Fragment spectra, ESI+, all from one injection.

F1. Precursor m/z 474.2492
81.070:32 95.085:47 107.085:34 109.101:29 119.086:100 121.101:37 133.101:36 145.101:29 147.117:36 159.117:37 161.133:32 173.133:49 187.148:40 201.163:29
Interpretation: Tentative formulas, best first: C26H36NO7+ (100% of fragment height). Assuming C26H36NO7+: assigned ions: 201.163 C15H21+, 187.148 C14H19+, 173.133 C13H17+, 161.133 C12H17+, 159.117 C12H15+, 147.117 C11H15+, 145.101 C11H13+, 133.101 C10H13+, 121.101 C9H13+, 119.086 C9H11+, 109.101 C8H13+, 107.085 C8H11+, 95.085 C7H11+, 81.070 C6H9+. It comes off at 4.4 min.

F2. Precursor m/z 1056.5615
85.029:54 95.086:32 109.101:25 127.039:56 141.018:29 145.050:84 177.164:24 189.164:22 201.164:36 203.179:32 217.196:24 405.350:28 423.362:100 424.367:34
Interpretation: Fragments with one fitting formula: 127.039 C6H7O3+, 109.101 C8H13+, 95.086 C7H11+, 85.029 C4H5O2+. It comes off at 4.6 min.

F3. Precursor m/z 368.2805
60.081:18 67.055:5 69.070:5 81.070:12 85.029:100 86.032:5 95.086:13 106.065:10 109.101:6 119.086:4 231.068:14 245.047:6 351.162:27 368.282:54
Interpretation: Ion formula probably C21H38NO4+. Class: Fatty Acyls. Confidence 0.58. It comes off at 4.6 min.
Peak assignments: m/z 368.282 precursor; m/z 119.086 C9H11+; m/z 109.101 C8H13+; m/z 106.065 C7H8N+; m/z 95.086 C7H11+; m/z 85.029 C4H5O2+; m/z 81.070 C6H9+; m/z 69.070 C5H9+; m/z 67.055 C5H7+; m/z 60.081 C3H10N+

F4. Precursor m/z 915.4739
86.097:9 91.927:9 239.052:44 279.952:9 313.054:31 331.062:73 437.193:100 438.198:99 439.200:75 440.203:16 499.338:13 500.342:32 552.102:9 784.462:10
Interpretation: C47H72NaO16+; most likely C47H72O16 as [M+Na]+. No structure assigned. A better scan would help confirm this. Confidence 0.86. It comes off at 4.8 min.
Peak assignments: m/z 438.198 C33H26O+•; m/z 437.193 C24H30NaO6+; m/z 331.062 C11H16NaO10+; m/z 313.054 C11H14NaO9+; m/z 239.052 C9H12NaO6+

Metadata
Species: Mus musculus
Acquired on: Q Exactive
Preparation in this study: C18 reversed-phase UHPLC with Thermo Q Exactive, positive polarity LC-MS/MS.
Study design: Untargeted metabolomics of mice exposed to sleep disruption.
Run details: method: C18 reversed-phase UHPLC, positive mode, Q Exactive; treatment: sleep disruption (group not specified); strain: C57BL/6N
Title: ONR MouseStudy
MassIVE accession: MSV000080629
